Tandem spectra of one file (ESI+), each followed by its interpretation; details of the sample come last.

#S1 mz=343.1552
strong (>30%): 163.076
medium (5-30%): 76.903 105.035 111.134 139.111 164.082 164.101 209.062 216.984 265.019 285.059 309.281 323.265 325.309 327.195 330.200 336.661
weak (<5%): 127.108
Tentatively Di(propylene glycol) dibenzoate, CC(COCC(C)OC(=O)c1ccccc1)OC(=O)c1ccccc1 (C20H22O5, [M+H]+). Elutes at 7.3 min.
Structure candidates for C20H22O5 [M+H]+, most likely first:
- Di(propylene glycol) dibenzoate, CC(COCC(C)OC(=O)c1ccccc1)OC(=O)c1ccccc1 63%
- 2-(2-benzoyloxypropoxy)propyl benzoate, CC(COC(=O)c1ccccc1)OCC(C)OC(=O)c1ccccc1 8%
- 3-(3-benzoyloxypropoxy)propyl benzoate, O=C(OCCCOCCCOC(=O)c1ccccc1)c1ccccc1 5%
- none of these 24%
Assigned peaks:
- 105.035 = C7H5O+
- 163.076 = C10H11O2+
- 209.062 = C14H9O2+

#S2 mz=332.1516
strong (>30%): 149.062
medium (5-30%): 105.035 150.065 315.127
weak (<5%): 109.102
Likely Diethylene glycol dibenzoate, O=C(OCCOCCOC(=O)c1ccccc1)c1ccccc1 or a close isomer (C18H18O5, [M+NH4]+). Elutes at 7.7 min.
Structure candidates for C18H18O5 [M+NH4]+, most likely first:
- Diethylene glycol dibenzoate, O=C(OCCOCCOC(=O)c1ccccc1)c1ccccc1 46%
- none of these 54%
Assigned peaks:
- 105.035 = C7H5O+
- 109.102 = C8H13+
- 149.062 = C9H9O2+
- 315.127 = C18H19O5+ (loss of NH3)

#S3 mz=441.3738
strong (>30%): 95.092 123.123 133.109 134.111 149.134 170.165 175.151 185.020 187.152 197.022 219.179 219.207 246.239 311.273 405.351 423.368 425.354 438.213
Ion formula probably C30H49O2+. Much of the strong signal is not assigned to this ion. Elutes at 7.6 min.

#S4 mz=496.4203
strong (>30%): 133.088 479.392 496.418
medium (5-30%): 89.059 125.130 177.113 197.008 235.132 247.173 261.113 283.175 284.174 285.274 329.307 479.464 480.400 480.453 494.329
Ion formula probably C26H58NO7+. This spectrum alone may not be enough to confirm it. Elutes at 7.4 min.

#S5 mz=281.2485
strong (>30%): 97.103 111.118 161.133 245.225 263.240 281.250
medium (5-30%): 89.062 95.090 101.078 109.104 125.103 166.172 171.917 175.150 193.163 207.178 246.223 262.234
Ion formula C18H33O2+; adduct and structure open. Elutes at 7.4 min.

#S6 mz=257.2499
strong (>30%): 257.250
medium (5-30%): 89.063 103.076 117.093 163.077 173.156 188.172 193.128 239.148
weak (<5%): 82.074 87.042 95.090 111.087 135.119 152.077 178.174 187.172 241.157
Ion formula C16H33O2+; adduct and structure open. Elutes at 7.7 min.

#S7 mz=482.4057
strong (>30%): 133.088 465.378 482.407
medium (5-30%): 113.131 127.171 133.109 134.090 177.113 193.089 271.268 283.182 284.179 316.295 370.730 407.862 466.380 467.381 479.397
Likely formula C25H52O7 ([M+NH4]+, ion C25H56NO7+). This scan alone may not settle the call. Elutes at 7.1 min.
Structure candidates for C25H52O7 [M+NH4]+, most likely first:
- CCCCCCCCCCCCCOCCOCCOCCOCCOCCOCCO 27%
- CC(C)CCCCCCCCCCOCCOCCOCCOCCOCCOCCO 12%
- none of these 61%
Assigned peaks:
- 465.378 = C25H53O7+ (loss of NH3)
- 482.407 = precursor

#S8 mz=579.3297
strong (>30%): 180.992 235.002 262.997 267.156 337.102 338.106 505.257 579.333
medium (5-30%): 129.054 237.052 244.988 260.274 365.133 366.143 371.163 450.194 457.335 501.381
Likely formula C28H51O10P ([M+H]+, ion C28H52O10P+). This scan alone may not settle the call. Elutes at 7.5 min.
Structure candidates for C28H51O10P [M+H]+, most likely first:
- CCCCOC(=O)CC(C(=O)OCCCC)P(=O)(OCCCC)C(CC(=O)OCCCC)C(=O)OCCCC (in silico) 13%
- none of these 87%
Assigned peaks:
- 180.992 = C4H6O6P+
- 235.002 = C7H8O7P+
- 237.052 = C8H14O6P+
- 244.988 = C8H6O7P+
- 505.257 = C24H42O9P+ (loss of C4H10O)
- 579.333 = precursor

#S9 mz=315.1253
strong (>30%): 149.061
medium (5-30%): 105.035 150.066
Likely Diethylene glycol dibenzoate, O=C(OCCOCCOC(=O)c1ccccc1)c1ccccc1 (C18H18O5, [M+H]+). This scan alone may not settle the call. Elutes at 7.5 min.
Structure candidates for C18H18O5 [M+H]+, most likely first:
- Diethylene glycol dibenzoate, O=C(OCCOCCOC(=O)c1ccccc1)c1ccccc1 81%
- none of these 19%
Assigned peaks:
- 105.035 = C7H5O+ benzoyl
- 149.061 = C9H9O2+

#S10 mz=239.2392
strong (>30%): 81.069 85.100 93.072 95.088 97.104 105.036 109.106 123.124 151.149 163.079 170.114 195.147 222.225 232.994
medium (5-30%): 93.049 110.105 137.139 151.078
Ion formula probably C16H31O+. Much of the strong signal is not assigned to this ion. Elutes at 7.7 min.

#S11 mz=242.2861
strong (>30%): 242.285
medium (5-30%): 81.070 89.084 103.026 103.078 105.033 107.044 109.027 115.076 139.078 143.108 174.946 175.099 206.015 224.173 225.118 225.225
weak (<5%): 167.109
Ion formula probably C16H36N+. Elutes at 7.4 min.

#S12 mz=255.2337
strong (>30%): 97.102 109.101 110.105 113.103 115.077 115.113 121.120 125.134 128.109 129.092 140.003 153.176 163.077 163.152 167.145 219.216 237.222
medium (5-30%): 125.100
Losses from the precursor: H2O to 237.222. Low-mass fragments fit 125.134 C9H17+, 97.102 C7H13+. Elutes at 7.3 min.

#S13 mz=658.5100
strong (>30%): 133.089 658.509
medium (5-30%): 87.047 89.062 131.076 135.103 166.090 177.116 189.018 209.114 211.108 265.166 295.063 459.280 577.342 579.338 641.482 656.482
Ion formula probably C33H72NO11+. This spectrum alone may not be enough to confirm it. Elutes at 7.1 min.

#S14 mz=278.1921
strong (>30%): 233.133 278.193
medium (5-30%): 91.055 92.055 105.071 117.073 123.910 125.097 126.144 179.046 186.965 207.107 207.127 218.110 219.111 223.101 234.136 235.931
Ion formula C20H24N+; adduct and structure open. Elutes at 7.5 min.

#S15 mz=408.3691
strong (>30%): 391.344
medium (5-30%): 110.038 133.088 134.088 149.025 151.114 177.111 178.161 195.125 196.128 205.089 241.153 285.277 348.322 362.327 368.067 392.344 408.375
Ion formula C22H50NO5+; adduct and structure open. Likely class: Organooxygen compounds. This scan alone may not settle the call. Elutes at 7.4 min.
Assigned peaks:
- 151.114 = C10H15O+
- 178.161 = C12H20N+
- 195.125 = C8H19O5+
- 362.327 = C20H44NO4+ (loss of C2H6O)
- 391.344 = C22H47O5+ (loss of NH3)
- 392.344 = C21H46NO5+ (loss of CH4)
- 408.375 = precursor

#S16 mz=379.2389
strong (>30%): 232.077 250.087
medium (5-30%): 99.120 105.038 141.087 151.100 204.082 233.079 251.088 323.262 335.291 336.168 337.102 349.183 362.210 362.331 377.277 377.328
Tentatively Octocrylene, CCCCC(CC)COC(=O)C(C#N)=C(c1ccccc1)c1ccccc1 (C24H27NO2, [M+NH4]+). Much of the strong signal is not assigned to this ion. Elutes at 7.4 min.

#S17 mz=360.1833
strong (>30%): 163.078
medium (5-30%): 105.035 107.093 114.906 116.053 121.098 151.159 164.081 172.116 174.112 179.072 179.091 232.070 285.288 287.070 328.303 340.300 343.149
Ion formula probably C20H26NO5+. Elutes at 7.5 min.
Assigned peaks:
- 105.035 = C7H5O+
- 163.078 = C10H11O2+
- 179.072 = C10H11O3+

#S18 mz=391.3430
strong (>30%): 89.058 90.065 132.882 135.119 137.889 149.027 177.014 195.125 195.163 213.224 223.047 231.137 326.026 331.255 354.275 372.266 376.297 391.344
Ion formula probably C22H47O5+. This scan alone may not settle the call. Much of the strong signal is not assigned to this ion. Elutes at 7.4 min.

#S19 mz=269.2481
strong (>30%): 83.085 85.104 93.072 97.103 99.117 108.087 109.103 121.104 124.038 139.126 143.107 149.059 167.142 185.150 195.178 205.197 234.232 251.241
Ion formula probably C17H33O2+. Much of the strong signal is not assigned to this ion. Elutes at 7.5 min.

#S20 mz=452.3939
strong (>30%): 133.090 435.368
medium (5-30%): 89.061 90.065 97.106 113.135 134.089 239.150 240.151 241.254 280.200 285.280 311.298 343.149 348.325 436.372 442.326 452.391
Ion formula probably C24H54NO6+. This scan alone may not settle the call. Elutes at 7.4 min.
Assigned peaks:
- 239.150 = C10H23O6+
- 241.254 = C16H33O+
- 435.368 = C24H51O6+ (loss of NH3)

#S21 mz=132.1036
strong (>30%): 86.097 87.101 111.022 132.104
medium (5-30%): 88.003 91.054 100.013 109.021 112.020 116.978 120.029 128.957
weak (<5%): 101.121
Tentatively Leucine, CC(C)CC(N)C(=O)O or a related isomer (C6H13NO2, [M+H]+). Much of the strong signal is not assigned to this ion. Elutes at 7.3 min.

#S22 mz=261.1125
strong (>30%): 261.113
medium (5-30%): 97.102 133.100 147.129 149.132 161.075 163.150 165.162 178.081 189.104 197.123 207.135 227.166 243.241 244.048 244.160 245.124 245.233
Ion formula probably C13H18NaO4+. Another ion of the same compound would help confirm this. Much of the strong signal is not assigned to this ion. Elutes at 7.3 min.

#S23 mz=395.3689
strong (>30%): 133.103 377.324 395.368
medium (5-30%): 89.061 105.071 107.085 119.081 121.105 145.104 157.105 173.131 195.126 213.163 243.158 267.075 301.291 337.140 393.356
Ion formula probably C29H47+. This scan alone may not settle the call. Much of the strong signal is not assigned to this ion. Elutes at 7.3 min.

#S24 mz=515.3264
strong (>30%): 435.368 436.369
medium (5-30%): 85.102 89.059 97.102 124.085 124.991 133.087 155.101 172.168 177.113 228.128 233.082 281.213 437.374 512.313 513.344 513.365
Tentatively CCCCCCCCCCCCCCOCCOCCOCCOCCOCCOS(=O)(=O)O or a related isomer (C24H50O9S, [M+H]+). This scan alone may not settle the call. Elutes at 7.1 min.
Structure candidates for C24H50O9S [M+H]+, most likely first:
- CCCCCCCCCCCCCCOCCOCCOCCOCCOCCOS(=O)(=O)O 53%
- none of these 47%
Assigned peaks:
- 85.102 = C6H13+
- 89.059 = C4H9O2+
- 97.102 = C7H13+
- 124.991 = C2H5O4S+
- 133.087 = C6H13O3+
- 177.113 = C8H17O4+
- 281.213 = C17H29O3+
- 435.368 = C24H51O6+ (loss of SO3)

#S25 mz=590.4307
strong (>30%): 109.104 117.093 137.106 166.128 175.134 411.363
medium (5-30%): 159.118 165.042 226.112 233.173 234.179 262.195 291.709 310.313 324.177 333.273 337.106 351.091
Low-mass fragments fit 117.093 C6H13O2+. Elutes at 7.5 min.

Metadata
Organism: Homo sapiens
Acquired on: maXis
Preparation in this study: Swab samples, reversed-phase C18 column, positive ion mode LC-MS on a maXis qTOF instrument.
Method: C18 column, positive mode, maXis
Material: skin swab, hand
Title: Surferbiome Morocco
Repository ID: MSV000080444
